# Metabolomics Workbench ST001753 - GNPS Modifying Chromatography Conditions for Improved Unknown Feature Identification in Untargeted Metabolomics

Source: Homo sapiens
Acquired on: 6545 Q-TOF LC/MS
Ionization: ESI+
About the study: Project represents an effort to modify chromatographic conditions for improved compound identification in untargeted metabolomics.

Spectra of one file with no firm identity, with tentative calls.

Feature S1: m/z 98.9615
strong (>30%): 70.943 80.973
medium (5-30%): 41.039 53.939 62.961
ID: Reads as inorganic or metal-containing ion.

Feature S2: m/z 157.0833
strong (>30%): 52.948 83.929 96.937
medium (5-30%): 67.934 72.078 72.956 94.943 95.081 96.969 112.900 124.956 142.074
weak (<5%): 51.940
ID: Reads as inorganic or metal-containing ion.

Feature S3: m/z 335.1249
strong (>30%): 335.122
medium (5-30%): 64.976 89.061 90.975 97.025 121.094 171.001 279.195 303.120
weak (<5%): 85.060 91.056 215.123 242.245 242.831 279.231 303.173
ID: Best ion formula, uncertain: C19H20NaO4+.
